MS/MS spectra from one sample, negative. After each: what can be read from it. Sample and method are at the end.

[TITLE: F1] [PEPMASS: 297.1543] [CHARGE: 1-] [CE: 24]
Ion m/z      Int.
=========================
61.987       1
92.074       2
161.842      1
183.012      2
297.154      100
Ion formula C16H25O3S-; adduct and structure open. tR 11.9 min.

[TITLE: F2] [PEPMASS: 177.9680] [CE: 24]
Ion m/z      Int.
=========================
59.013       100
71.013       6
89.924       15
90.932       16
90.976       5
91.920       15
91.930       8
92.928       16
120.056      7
Reads as inorganic or metal-containing ion. tR 11.8 min.

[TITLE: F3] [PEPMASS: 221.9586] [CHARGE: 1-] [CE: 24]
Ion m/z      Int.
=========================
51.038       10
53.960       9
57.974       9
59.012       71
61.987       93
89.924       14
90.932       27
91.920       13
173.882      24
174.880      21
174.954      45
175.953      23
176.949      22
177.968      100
Reads as inorganic or metal-containing ion. tR 11.9 min.

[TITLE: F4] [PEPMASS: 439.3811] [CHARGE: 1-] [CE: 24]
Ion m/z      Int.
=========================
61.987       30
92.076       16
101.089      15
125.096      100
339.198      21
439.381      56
Tentative formulas, best first: C27H51O4-, score 0.21. tR 11.9 min.

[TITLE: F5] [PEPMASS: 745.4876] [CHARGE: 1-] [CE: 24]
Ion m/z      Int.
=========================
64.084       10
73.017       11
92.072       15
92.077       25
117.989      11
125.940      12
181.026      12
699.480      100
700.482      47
Neutral losses: CH2O2 to 699.480. tR 11.9 min.

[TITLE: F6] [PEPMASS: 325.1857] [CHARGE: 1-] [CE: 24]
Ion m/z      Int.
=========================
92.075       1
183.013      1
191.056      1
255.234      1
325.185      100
Ion formula probably C18H29O3S-. This scan alone may not settle the call. tR 11.8 min.

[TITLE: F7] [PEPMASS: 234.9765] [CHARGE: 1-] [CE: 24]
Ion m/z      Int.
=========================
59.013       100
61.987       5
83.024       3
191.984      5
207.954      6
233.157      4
Tentative formulas, best first: C6H4ClN2O6-, score 0.47; C4H9ClO7P-, score 0.11. tR 11.8 min.

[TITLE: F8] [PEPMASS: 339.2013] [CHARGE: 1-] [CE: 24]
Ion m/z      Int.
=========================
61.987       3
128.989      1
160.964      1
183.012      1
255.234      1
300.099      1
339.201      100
Ion formula probably C19H31O3S-. This scan alone may not settle the call. tR 11.8 min.

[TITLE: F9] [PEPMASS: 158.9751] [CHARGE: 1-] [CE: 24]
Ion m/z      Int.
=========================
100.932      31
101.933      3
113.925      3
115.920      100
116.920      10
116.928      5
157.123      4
Reads as inorganic or metal-containing ion. tR 11.8 min.

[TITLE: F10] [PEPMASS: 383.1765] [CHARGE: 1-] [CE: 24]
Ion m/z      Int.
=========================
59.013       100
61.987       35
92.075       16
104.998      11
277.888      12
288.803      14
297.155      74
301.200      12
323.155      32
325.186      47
Tentative formulas, best first: C25H23N2O2-, score 0.38; C22H24FN2O3-, score 0.14. Neutral losses: C2H4O2 to 323.155. tR 11.8 min.

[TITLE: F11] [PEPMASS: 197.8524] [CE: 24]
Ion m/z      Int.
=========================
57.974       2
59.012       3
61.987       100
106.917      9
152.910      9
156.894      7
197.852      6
Reads as inorganic or metal-containing ion. The spectrum may be mixed. tR 11.9 min.

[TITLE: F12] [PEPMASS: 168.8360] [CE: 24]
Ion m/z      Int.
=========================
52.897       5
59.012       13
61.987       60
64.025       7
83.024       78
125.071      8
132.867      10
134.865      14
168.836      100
Not annotated. The spectrum may be mixed. tR 11.8 min.

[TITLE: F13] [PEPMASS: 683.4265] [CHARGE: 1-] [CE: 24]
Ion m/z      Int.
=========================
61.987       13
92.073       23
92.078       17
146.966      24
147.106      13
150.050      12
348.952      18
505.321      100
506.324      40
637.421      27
Neutral losses: CH2O2 to 637.421. tR 11.9 min.

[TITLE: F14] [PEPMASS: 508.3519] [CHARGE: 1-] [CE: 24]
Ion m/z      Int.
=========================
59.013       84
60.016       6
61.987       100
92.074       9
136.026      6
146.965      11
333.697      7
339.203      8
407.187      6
Tentative formulas, best first: C25H50NO9-, score 0.19. tR 11.8 min.

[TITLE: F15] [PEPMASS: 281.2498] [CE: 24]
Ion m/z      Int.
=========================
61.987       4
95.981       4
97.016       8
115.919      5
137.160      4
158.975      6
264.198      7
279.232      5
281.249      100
Ion formula probably C18H33O2-. May be an in-source fragment. tR 11.8 min.

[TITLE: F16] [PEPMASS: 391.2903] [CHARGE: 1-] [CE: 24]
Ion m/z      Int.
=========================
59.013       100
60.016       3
Tentative formulas, best first: C21H43O4S-, score 0.12. tR 11.8 min.

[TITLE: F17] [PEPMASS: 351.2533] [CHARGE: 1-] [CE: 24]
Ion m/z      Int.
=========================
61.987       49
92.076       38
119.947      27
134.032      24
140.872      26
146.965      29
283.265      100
Ion formula probably C21H35O4-. Much of the strong signal is not assigned to this ion. tR 11.9 min.

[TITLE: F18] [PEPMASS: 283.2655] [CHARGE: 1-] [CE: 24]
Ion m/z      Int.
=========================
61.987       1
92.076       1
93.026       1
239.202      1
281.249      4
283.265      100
Ion formula probably C18H35O2-. May be an in-source fragment. tR 11.8 min.

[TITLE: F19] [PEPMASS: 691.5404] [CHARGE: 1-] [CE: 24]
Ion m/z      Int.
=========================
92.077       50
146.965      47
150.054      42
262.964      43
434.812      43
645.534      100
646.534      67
Reads as inorganic or metal-containing ion. tR 11.8 min.

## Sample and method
Organism: Homo sapiens
MS platform: Thermo Q Exactive Orbitrap
Genotype: IFITM3 overexpression
Material: cultured cells
Strain: K562
Sample: chromatography: Reversed phase; ACQUITY UPLC HSS T3 (150 x 2.1mm,1.8um); group: K562 Oe-IFITM3
Project: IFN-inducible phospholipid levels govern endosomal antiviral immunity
